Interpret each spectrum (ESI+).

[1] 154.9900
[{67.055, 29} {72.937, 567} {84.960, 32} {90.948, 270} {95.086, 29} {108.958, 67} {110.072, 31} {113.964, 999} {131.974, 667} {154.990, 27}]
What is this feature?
Likely inorganic or metal-containing ion. Confidence 0.80. Eluted at 324 s.

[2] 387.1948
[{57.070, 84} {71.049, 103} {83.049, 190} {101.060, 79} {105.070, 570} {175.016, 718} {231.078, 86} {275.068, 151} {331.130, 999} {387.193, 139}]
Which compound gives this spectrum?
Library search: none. No formula scored well. Small ions: 105.070 C8H9+, 101.060 C5H9O2+, 83.049 C5H7O+, 71.049 C4H7O+, 57.070 C4H9+. Eluted at 328 s.

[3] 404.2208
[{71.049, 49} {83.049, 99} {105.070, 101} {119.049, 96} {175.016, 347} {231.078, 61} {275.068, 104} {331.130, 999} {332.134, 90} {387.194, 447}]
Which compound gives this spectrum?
Likely metal adduct ion. Confidence 0.57. Eluted at 329 s.

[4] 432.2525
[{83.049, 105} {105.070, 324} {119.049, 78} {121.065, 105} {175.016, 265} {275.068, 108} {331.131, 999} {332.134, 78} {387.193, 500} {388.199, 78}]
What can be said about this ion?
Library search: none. No formula scored well. Small ions: 121.065 C8H9O+, 105.070 C8H9+, 83.049 C5H7O+. Eluted at 329 s.

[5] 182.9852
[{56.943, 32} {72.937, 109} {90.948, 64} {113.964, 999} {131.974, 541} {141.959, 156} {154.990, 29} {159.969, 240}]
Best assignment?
Likely inorganic or metal-containing ion. Confidence 0.80. Eluted at 331 s.

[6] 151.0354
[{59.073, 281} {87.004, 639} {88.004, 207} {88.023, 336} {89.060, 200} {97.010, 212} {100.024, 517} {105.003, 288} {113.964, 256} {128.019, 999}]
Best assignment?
Likely magnesium adduct ion: MgC5H7N2O2+. Confidence 0.64. Eluted at 333 s.

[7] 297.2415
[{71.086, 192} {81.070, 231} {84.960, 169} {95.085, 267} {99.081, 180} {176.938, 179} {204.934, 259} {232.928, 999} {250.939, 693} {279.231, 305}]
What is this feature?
The ion is C18H33O3+. Much of the strong signal is not assigned to this ion. Eluted at 334 s.

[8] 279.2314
[{67.055, 661}[C5H7+] {80.948, 910} {81.070, 999}[C6H9+] {95.085, 896}[C7H11+] {109.101, 355}[C8H13+] {113.096, 404}[C7H13O+] {124.087, 456} {204.043, 869} {262.180, 361} {279.232, 833}[C18H31O2+ (precursor)]]
What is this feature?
Tentative composition C18H31O2+. Confidence 0.86. Eluted at 334 s.

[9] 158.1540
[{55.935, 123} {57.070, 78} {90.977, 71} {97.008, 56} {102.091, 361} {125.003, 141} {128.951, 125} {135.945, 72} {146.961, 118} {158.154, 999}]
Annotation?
Ion C9H20NO+, likely [M+H]+ of C9H19NO; structure open. Eluted at 335 s.

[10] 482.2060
[{83.049, 168}[C5H7O+] {117.010, 302} {175.015, 277}[C6H8O4P+] {181.026, 154}[C5H10O5P+] {331.131, 999} {377.091, 323} {387.194, 495} {433.154, 790}[C19H31O7P2+] {434.158, 125} {465.181, 888}[C20H35O8P2+]]
Best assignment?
Tentative composition C20H38NO8P2+. Confidence 0.72. Eluted at 335 s.

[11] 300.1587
[{89.060, 50} {226.123, 145}[C15H16NO+] {239.130, 90}[C16H17NO+•] {240.138, 122}[C16H18NO+] {254.154, 685}[C17H20NO+] {255.157, 26} {256.097, 130}[C15H14NO3+] {284.127, 61}[C17H18NO3+] {285.135, 152}[C17H19NO3+•] {300.159, 999}[C18H22NO3+ (precursor)]]
Annotation?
Tentative composition C18H22NO3+. A better scan would help confirm this. Confidence 0.73. Eluted at 335 s.

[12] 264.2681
[{57.070, 52}[C4H9+] {79.054, 15}[C6H7+] {81.070, 17}[C6H9+] {82.065, 138}[C5H8N+] {93.070, 14}[C7H9+] {95.086, 15}[C7H11+] {96.081, 31}[C6H10N+] {107.086, 13}[C8H11+] {135.003, 77} {264.268, 999}[C18H34N+ (precursor)]]
What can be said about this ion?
Tentative composition C18H34N+. Confidence 0.76. Eluted at 336 s.

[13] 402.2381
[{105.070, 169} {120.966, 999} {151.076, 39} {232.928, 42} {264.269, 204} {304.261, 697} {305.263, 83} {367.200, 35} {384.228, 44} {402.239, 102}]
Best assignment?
The ion is C18H38NNaO5P+. Much of the strong signal is not assigned to this ion. Eluted at 337 s.

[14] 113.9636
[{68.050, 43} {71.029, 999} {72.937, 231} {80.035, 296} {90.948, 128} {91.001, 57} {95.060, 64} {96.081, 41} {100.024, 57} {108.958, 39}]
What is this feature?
Likely iron adduct ion: FeC2H4NO+. A better scan would help confirm this. Confidence 0.95. Eluted at 340 s.

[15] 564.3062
[{67.055, 71}[C5H7+] {81.070, 64}[C6H9+] {86.097, 391}[C5H12N+] {91.054, 80}[C7H7+] {93.070, 67}[C7H9+] {146.982, 999}[C2H5NaO4P+] {359.258, 75}[C23H35O3+] {381.241, 186} {505.233, 426}[C25H39NaO7P+] {564.305, 132}[C28H48NNaO7P+ (precursor)]]
What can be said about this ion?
Probably LPC 20:5, C28H48NO7P, as [M+Na]+. Confidence 0.81. Eluted at 342 s.

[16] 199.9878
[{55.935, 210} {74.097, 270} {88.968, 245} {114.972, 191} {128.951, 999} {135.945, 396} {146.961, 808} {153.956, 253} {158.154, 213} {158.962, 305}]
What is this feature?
Likely inorganic or metal-containing ion. Confidence 0.80. Eluted at 343 s.

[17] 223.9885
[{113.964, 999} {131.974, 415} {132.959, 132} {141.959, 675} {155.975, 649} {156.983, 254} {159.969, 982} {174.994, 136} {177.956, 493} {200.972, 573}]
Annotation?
Likely inorganic or metal-containing ion. Confidence 0.80. Eluted at 343 s.

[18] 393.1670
[{71.086, 9}[C5H11+] {81.070, 8}[C6H9+] {107.064, 8} {121.014, 7}[C3H5O5+] {149.023, 112}[C8H5O3+] {150.027, 53} {154.121, 8} {258.776, 9} {370.755, 8} {393.167, 999}[C22H26NaO5+ (precursor)]]
Which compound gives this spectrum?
Ion C22H26NaO5+, likely [M+Na]+ of C22H26O5; structure open. Another ion of the same compound would help confirm this. Confidence 0.71. Eluted at 344 s.

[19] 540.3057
[{81.070, 20} {86.096, 173}[C5H12N+] {104.107, 999}[C5H14NO+] {105.110, 27} {146.982, 206}[C2H5NaO4P+] {335.258, 35} {481.233, 327}[C23H39NaO7P+] {482.236, 40} {495.190, 28} {540.306, 71}[C26H48NNaO7P+ (precursor)]]
What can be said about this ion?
Ion C26H48NNaO7P+, likely [M+Na]+ of C26H48NO7P; structure open. Likely class: Glycerophospholipids. Confidence 0.98. Eluted at 344 s.

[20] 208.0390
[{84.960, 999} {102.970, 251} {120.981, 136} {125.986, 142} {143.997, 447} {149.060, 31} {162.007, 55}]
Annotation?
Likely calcium adduct ion: CaC7H10N3O2+. Confidence 0.80. Eluted at 345 s.

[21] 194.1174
[{58.066, 166}[C3H8N+] {89.060, 16} {107.049, 27}[C7H7O+] {135.044, 532}[C8H7O2+] {136.047, 13} {194.118, 999}[C11H16NO2+ (precursor)]]
Best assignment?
Tentatively (4-carboxyphenyl)methyl-trimethylazanium, C[N+](C)(C)Cc1ccc(C(=O)O)cc1 (C11H16NO2, [M]+). Confidence 0.58. Eluted at 345 s.
Ranked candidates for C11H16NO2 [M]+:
- (4-carboxyphenyl)methyl-trimethylazanium, C[N+](C)(C)Cc1ccc(C(=O)O)cc1 58%
- (3-carboxyphenyl)methyl-trimethylazanium, C[N+](C)(C)Cc1cccc(C(=O)O)c1 6%
- other 36%

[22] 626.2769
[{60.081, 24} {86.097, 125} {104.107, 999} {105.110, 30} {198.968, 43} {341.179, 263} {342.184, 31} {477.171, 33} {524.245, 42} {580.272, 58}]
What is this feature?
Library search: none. No formula scored well. Small ions: 104.107 C5H14NO+, 86.097 C5H12N+. Often a marker: 104.107 (choline); isomers are possible. Eluted at 347 s.

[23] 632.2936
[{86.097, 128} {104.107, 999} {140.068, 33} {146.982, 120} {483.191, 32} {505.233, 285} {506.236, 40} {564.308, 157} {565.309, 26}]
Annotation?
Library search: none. Formula candidates: C24H53NNaO12P2+ 0.11. Small ions: 104.107 C5H14NO+, 86.097 C5H12N+. Often a marker: 104.107 (choline); isomers are possible. Eluted at 347 s.

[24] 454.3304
[{60.081, 35} {86.097, 90}[C5H12N+] {104.107, 999}[C5H14NO+] {105.110, 30} {125.000, 50}[C2H6O4P+] {140.068, 46} {184.073, 136}[C5H15NO4P+] {312.261, 26} {454.329, 151}[C22H49NO6P+ (precursor)]]
What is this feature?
Probably LPC O-14:0, C22H48NO6P, as [M+H]+. Confidence 0.80. Eluted at 348 s.

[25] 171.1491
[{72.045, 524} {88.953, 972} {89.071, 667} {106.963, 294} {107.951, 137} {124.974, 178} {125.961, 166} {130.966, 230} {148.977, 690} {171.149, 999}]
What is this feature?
Ion C9H19N2O+, likely [M+H]+ of C9H18N2O; structure open. Much of the strong signal is not assigned to this ion. Eluted at 348 s.

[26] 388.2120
[{83.049, 20} {101.060, 27} {105.070, 150}[C8H9+] {119.049, 999}[C8H7O+] {120.053, 40} {121.065, 27} {237.112, 165}[C13H17O4+]]
Identity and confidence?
Ion C22H30NO5+, likely [M+NH4]+ of C22H26O5; structure open. Confidence 0.83. Eluted at 349 s.

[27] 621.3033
[{67.055, 243}[C5H7+] {79.054, 251}[C6H7+] {81.070, 381}[C6H9+] {91.054, 291}[C7H7+] {93.070, 284}[C7H9+] {95.085, 229}[C7H11+] {105.070, 260}[C8H9+] {119.086, 345}[C9H11+] {121.101, 231}[C9H13+] {361.274, 999}[C23H37O3+]]
Best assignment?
A weak lead: LPI 20:4, C29H49O12P, [M+H]+. Confidence 0.55. Eluted at 349 s.

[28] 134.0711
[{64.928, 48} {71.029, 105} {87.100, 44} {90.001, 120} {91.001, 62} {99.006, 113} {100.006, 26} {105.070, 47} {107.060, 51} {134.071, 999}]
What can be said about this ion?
The ion is C7H8N3+. A better scan would help confirm this. Eluted at 349 s.

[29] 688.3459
[{79.054, 328}[C6H7+] {86.060, 764}[C4H8NO+] {91.054, 330}[C7H7+] {93.070, 325}[C7H9+] {110.060, 308}[C6H8NO+] {122.060, 303}[C7H8NO+] {140.071, 382}[C7H10NO2+] {152.071, 490}[C8H10NO2+] {170.081, 311}[C8H12NO3+] {385.274, 999}[C25H37O3+]]
What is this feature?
[M+H]+ of C33H54NO12P; a weak lead is CCC=CCC=CCC=CCC=CCC=CCC=CCCC(=O)OC(CO)COP(=O)(O)OCCNCC1(O)OCC(O)C(O)C1O or something close to it. Confidence 0.51. Eluted at 352 s.
Ranked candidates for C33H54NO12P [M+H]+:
- CCC=CCC=CCC=CCC=CCC=CCC=CCCC(=O)OCC(O)COP(=O)(O)OCCNCC1(O)OCC(O)C(O)C1O 30%
- CCC=CCC=CCC=CCC=CCC=CCC=CCCC(=O)OC(CO)COP(=O)(O)OCCNCC1(O)OCC(O)C(O)C1O 29%
- other 41%

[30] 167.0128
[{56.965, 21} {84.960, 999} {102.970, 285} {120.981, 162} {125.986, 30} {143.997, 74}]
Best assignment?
Likely inorganic or metal-containing ion. Confidence 0.80. Eluted at 353 s.
